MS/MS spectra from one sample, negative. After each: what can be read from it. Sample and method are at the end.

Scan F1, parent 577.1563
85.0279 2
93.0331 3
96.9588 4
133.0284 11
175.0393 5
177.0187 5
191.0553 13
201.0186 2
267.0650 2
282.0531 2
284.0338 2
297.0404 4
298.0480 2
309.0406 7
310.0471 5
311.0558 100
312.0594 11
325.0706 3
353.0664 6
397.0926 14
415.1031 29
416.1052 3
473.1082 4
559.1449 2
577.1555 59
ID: [M-H]- of C27H30O14; a weak lead is Farobin a, CC1OC(c2c(OC3OC(CO)C(O)C(O)C3O)cc3oc(-c4ccc(O)c(O)c4)cc(=O)c3c2O)CC(O)C1O or something close to it. Class: Flavonoids. Collision energy 27.5.
Peak formulas, by exact mass: 177.0187 C9H5O4- | 309.0406 C17H9O6- | 311.0558 C17H11O6- | 353.0664 C19H13O7- | 397.0926 C21H17O8- | 415.1031 C21H19O9- | 577.1555 C27H29O14- precursor

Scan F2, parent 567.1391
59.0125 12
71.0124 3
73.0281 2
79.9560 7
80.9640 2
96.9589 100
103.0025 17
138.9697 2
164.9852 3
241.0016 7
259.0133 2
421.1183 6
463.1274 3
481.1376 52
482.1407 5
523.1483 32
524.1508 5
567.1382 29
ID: Likely formula C22H32O15S ([M-H]-, ion C22H31O15S-). Collision energy 27.5.

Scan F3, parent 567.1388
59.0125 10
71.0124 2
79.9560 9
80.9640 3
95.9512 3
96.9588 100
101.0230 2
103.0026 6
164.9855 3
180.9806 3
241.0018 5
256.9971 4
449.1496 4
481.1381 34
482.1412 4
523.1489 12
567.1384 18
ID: Likely formula C22H32O15S ([M-H]-, ion C22H31O15S-). Collision energy 27.5.

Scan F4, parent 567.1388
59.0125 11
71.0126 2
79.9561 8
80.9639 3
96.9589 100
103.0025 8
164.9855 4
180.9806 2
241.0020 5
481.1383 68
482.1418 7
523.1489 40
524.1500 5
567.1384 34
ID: Likely formula C22H32O15S ([M-H]-, ion C22H31O15S-). Collision energy 27.5.

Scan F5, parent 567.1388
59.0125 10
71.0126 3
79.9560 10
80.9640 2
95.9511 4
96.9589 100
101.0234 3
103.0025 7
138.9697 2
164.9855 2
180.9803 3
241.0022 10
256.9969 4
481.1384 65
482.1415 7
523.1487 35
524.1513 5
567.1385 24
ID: Likely formula C22H32O15S ([M-H]-, ion C22H31O15S-). Collision energy 27.5.
Peak formulas, by exact mass: 241.0022 C6H9O8S- | 256.9969 C6H9O9S- | 481.1384 C19H29O12S- | 523.1487 C21H31O13S- | 567.1385 C22H31O15S- precursor

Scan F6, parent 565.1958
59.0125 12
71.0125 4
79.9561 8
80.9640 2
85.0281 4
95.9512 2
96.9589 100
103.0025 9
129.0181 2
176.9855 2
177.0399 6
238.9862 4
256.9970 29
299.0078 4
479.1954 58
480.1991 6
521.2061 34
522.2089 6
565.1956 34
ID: Mass differences fit CO2 to 521.2061, C3H2O3 to 479.1954. Formula: undetermined. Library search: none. Collision energy 27.5.

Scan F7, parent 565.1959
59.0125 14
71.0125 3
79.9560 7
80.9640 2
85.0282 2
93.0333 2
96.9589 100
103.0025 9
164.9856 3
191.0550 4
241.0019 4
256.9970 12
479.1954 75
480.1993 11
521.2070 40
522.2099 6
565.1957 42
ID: Mass differences fit CO2 to 521.2070, C3H2O3 to 479.1954. Formula: undetermined. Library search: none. Collision energy 27.5.

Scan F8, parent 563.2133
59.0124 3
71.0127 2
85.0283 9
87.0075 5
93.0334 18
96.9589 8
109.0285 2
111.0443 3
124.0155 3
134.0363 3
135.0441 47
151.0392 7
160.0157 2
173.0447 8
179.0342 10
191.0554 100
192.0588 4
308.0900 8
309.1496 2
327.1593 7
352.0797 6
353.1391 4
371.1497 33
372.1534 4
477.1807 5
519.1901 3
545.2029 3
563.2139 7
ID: Ranked ion formulas (unconfirmed): C29H31N4O8-, score 0.09. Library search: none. Collision energy 27.5.

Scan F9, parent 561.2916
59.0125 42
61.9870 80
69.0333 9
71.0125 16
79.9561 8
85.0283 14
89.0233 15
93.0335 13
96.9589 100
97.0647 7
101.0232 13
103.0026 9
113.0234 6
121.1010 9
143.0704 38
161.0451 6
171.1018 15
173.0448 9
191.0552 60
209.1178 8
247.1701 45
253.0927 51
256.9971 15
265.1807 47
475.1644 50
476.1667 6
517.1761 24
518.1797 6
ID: Tentative composition C27H45O12-. This spectrum alone may not be enough to confirm it. Collision energy 27.5.

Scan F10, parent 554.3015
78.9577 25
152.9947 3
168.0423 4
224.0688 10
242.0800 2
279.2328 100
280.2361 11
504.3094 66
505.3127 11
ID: Likely the lipid LPC 18:2 (C26H50NO7P, [M+Cl]-). Collision energy 27.5.
Peak formulas, by exact mass: 224.0688 C7H15NO5P- | 279.2328 C18H31O2-

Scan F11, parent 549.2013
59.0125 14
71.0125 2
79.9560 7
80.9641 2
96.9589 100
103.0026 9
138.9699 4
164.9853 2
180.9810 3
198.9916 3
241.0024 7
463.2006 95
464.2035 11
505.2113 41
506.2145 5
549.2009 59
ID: Likely formula C24H38O12S ([M-H]-, ion C24H37O12S-). Class: Prenol lipids. Collision energy 27.5.
Peak formulas, by exact mass: 138.9699 C2H3O5S- | 241.0024 C6H9O8S- | 463.2006 C21H35O9S- | 505.2113 C23H37O10S- | 549.2009 C24H37O12S- precursor

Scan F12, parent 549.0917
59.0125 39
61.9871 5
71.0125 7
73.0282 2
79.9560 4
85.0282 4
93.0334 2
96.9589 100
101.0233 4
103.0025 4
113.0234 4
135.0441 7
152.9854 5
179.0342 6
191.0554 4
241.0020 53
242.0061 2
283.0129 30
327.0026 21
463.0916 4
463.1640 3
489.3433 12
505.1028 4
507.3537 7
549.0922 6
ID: Likely formula C21H26O15S ([M-H]-, ion C21H25O15S-). Collision energy 27.5.

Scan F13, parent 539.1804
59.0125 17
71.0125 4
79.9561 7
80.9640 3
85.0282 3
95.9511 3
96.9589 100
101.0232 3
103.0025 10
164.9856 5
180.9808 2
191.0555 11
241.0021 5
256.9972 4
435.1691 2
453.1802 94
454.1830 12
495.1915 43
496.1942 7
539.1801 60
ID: Mass differences fit CO2 to 495.1915, C3H2O3 to 453.1802. Formula: undetermined. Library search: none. Collision energy 27.5.

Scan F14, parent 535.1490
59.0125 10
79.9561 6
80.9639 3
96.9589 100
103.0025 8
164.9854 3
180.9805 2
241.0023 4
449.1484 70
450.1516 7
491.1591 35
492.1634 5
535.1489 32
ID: Mass differences fit CO2 to 491.1591. Ranked ion formulas (unconfirmed): C24H28FN4O5S2-, score 0.09. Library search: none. Collision energy 27.5.

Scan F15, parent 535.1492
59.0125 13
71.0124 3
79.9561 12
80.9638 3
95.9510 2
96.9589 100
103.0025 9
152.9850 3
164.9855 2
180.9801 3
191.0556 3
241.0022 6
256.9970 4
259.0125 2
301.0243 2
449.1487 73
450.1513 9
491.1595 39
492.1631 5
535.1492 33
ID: Mass differences fit CO2 to 491.1595. Ranked ion formulas (unconfirmed): C24H28FN4O5S2-, score 0.08. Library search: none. Collision energy 27.5.

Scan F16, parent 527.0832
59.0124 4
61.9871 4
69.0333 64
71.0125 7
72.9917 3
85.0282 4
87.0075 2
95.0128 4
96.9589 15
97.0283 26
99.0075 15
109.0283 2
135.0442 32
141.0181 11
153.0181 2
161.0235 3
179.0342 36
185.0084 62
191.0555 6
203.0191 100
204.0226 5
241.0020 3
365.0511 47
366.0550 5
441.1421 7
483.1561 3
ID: [M-H]- of C25H20O13; a weak lead is O=C(C=Cc1ccc(O)c(O)c1)OC1C=C(C(=O)O)OC(C(=O)O)C1OC(=O)C=Cc1ccc(O)c(O)c1 or something close to it. Collision energy 27.5.

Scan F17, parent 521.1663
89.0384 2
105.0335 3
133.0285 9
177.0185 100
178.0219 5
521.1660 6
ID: Formula: undetermined. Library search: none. Collision energy 27.5.

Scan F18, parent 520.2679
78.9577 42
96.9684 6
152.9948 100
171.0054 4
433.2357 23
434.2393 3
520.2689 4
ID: Tentative composition C24H43NO9P-. This spectrum alone may not be enough to confirm it. Collision energy 27.5.

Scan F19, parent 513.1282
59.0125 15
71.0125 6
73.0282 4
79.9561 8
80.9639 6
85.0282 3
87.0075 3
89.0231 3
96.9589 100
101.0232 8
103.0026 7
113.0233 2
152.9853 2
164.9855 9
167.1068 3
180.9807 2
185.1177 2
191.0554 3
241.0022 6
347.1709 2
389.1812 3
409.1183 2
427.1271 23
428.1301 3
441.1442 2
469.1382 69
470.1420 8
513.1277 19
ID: Likely formula C19H30O14S ([M-H]-, ion C19H29O14S-). Collision energy 27.5.

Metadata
Source given for the study: Oenanthe javanica
MS platform: Q Exactive
Dataset: Reference metabolome of Oenanthe javanica, several tissues, redundant spectra removed
